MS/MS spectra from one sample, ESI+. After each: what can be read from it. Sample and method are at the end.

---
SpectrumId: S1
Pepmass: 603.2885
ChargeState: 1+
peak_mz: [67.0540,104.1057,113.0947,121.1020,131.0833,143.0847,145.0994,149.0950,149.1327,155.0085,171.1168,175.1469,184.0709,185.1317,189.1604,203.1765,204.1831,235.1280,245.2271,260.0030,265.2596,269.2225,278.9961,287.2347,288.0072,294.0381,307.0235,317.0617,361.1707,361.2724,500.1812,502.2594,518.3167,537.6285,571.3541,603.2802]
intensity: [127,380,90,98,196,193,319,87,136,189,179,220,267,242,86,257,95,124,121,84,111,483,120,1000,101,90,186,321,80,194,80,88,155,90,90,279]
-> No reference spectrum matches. No confident formula. Small ions: 171.1168 C13H15+, 149.1327 C11H17+, 121.1020 C9H13+, 104.1057 C5H14NO+, 67.0540 C5H7+. Commonly read as 104.1057 (choline), though other structures fit.

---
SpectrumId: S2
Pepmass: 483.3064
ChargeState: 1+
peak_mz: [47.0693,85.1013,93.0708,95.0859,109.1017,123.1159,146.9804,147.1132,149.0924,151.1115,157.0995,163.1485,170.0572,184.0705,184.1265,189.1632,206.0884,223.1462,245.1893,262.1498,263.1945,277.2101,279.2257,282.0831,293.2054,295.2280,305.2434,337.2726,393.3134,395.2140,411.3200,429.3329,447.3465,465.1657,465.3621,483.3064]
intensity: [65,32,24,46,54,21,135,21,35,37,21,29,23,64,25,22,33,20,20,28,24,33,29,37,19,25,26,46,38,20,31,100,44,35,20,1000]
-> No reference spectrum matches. No confident formula. Small ions: 163.1485 C12H19+, 109.1017 C8H13+, 95.0859 C7H11+, 93.0708 C7H9+, 85.1013 C6H13+.

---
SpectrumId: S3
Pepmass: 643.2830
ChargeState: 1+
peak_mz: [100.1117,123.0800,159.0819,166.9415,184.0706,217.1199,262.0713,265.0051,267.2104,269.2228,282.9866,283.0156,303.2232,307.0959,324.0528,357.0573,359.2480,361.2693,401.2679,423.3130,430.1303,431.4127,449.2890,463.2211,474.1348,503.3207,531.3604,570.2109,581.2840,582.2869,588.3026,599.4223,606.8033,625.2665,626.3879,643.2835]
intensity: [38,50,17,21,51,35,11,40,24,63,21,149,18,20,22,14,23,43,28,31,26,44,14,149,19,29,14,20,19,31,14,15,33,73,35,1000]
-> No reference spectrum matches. No confident formula. Precursor loses C6H12O6 to 463.2211. Small ions: 100.1117 C6H14N+.

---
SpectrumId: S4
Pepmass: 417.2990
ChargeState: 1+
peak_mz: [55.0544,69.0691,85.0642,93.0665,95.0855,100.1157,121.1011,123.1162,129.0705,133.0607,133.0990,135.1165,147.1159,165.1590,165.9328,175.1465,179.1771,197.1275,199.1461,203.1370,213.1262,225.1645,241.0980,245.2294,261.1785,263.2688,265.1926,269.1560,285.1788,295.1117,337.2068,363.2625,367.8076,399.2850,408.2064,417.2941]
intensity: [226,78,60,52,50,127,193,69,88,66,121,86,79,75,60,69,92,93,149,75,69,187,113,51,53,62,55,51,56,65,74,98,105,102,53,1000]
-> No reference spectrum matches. No confident formula. Small ions: 135.1165 C10H15+, 129.0705 C10H9+, 123.1162 C9H15+, 121.1011 C9H13+, 95.0855 C7H11+, 69.0691 C5H9+, 55.0544 C4H7+.

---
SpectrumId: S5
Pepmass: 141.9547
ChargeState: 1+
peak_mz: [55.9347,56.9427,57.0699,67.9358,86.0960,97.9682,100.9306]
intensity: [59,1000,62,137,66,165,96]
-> Reads as inorganic or metal-containing ion.

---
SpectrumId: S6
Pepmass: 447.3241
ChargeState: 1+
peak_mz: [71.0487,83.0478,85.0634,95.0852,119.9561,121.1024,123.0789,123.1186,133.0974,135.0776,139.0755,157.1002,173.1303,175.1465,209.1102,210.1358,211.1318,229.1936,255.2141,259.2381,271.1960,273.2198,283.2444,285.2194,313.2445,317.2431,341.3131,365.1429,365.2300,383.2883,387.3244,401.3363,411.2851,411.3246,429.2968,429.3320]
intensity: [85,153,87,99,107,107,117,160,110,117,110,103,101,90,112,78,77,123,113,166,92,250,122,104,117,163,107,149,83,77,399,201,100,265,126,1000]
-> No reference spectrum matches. No confident formula. Small ions: 95.0852 C7H11+.

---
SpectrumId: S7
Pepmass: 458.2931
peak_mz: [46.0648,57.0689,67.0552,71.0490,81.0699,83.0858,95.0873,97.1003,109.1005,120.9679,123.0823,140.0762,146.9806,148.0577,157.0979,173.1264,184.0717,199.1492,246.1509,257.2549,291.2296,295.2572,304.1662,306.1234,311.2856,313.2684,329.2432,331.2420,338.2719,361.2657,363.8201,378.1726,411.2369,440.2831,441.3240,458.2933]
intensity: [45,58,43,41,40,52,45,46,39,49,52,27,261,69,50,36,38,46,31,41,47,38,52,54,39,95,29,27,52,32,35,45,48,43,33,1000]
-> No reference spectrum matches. No confident formula. Precursor loses H2O to 440.2831. Small ions: 97.1003 C7H13+, 83.0858 C6H11+, 81.0699 C6H9+, 67.0552 C5H7+, 57.0689 C4H9+, 46.0648 C2H8N+.

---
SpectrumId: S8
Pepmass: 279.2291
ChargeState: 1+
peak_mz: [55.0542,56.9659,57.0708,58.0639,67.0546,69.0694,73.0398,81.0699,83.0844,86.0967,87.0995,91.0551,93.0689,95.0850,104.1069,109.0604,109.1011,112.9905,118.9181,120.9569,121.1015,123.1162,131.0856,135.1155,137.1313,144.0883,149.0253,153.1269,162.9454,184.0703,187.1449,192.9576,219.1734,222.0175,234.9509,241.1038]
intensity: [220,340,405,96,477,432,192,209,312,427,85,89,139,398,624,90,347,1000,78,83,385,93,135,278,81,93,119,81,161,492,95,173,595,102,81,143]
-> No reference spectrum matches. No confident formula. Small ions: 104.1069 C5H14NO+, 86.0967 C5H12N+, 83.0844 C6H11+, 73.0398 C2H5N2O+, 69.0694 C5H9+, 67.0546 C5H7+, 58.0639 C3H8N+, 57.0708 C4H9+, 55.0542 C4H7+. Commonly read as 104.1069 (choline), 86.0967 (leucine or isoleucine immonium), though other structures fit.

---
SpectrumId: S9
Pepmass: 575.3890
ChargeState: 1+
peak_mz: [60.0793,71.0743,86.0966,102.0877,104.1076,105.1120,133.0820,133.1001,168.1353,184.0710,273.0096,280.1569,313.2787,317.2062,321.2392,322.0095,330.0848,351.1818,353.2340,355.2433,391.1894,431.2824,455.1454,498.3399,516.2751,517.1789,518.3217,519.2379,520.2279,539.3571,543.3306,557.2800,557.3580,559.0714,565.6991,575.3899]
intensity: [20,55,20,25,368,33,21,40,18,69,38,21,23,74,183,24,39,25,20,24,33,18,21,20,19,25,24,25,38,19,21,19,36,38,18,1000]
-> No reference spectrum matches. No confident formula. Small ions: 104.1076 C5H14NO+, 86.0966 C5H12N+. Commonly read as 104.1076 (choline), though other structures fit.

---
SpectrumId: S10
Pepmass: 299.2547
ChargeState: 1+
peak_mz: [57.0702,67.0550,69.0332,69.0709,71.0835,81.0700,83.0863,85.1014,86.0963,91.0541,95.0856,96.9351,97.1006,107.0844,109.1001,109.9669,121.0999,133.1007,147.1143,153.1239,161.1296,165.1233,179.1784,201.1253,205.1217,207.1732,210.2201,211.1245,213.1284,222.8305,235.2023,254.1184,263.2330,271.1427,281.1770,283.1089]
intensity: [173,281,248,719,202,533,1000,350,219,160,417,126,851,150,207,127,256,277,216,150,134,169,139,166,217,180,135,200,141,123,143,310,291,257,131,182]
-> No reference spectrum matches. No confident formula. Precursor loses 2 H2O to 263.2330. Small ions: 97.1006 C7H13+, 95.0856 C7H11+, 91.0541 C7H7+, 86.0963 C5H12N+, 85.1014 C6H13+, 83.0863 C6H11+, 81.0700 C6H9+, 69.0709 C5H9+, 67.0550 C5H7+, 57.0702 C4H9+. Commonly read as 91.0541 (benzyl or tropylium), 86.0963 (leucine or isoleucine immonium), though other structures fit.

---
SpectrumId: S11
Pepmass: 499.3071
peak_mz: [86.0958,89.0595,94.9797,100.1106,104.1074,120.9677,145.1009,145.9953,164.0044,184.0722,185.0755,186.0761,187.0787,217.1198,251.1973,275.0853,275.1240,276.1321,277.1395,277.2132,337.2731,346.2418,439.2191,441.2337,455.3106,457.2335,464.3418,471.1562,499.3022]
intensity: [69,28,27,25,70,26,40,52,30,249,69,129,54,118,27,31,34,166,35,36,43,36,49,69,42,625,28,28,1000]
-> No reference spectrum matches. No confident formula. Small ions: 145.1009 C11H13+, 104.1074 C5H14NO+, 86.0958 C5H12N+.

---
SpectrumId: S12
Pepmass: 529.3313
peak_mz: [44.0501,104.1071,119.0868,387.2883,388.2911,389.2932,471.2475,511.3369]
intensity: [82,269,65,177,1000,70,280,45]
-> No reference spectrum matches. No confident formula. Small ions: 104.1071 C5H14NO+, 44.0501 C2H6N+. Commonly read as 104.1071 (choline), though other structures fit.

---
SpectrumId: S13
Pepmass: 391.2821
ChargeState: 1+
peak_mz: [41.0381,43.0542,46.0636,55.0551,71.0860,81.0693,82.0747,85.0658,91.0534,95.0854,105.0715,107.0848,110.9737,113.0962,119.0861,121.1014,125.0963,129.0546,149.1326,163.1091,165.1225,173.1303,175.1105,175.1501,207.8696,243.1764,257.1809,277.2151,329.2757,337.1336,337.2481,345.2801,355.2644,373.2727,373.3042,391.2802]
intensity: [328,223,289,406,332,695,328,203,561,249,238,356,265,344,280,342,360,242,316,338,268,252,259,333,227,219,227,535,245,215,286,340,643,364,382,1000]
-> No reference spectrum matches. No confident formula. Precursor loses H2O to 373.2727, 3 H2O to 337.2481. Small ions: 165.1225 C6H17N2O3+, 149.1326 C11H17+, 121.1014 C9H13+, 119.0861 C9H11+, 95.0854 C7H11+, 85.0658 C5H9O+, 81.0693 C6H9+, 71.0860 C5H11+, 55.0551 C4H7+, 43.0542 C3H7+, 41.0381 C3H5+.

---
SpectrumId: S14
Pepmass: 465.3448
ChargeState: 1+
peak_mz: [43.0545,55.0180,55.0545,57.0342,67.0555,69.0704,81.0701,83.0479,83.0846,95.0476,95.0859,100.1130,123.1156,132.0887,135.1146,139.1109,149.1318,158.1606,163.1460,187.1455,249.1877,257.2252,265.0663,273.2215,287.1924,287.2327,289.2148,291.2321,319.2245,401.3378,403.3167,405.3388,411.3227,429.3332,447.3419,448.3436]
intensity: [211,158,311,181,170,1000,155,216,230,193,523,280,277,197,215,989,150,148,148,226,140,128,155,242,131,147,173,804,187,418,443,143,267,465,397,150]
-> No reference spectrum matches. Formula candidates: C23H50N2O5P+, score 0.11. Small ions: 149.1318 C11H17+, 100.1130 C6H14N+, 95.0859 C7H11+, 83.0846 C6H11+, 81.0701 C6H9+, 69.0704 C5H9+, 57.0342 C3H5O+, 55.0545 C4H7+, 55.0180 C3H3O+, 43.0545 C3H7+.

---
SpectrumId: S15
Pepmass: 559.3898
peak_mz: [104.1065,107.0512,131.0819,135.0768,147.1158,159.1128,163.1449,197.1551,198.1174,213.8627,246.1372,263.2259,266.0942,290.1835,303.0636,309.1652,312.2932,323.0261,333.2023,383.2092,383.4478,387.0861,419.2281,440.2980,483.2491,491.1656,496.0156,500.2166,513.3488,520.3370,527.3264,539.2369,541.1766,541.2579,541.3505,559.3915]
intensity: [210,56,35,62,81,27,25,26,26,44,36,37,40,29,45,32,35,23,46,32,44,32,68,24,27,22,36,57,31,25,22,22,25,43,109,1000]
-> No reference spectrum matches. No confident formula. Precursor loses C2H6O to 513.3488. Small ions: 104.1065 C5H14NO+. Commonly read as 104.1065 (choline), though other structures fit.

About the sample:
Species: Homo sapiens
Acquired on: 6545 Q-TOF LC/MS
Dataset: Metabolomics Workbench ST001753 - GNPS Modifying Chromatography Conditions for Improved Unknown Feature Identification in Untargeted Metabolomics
Tags: GNPS
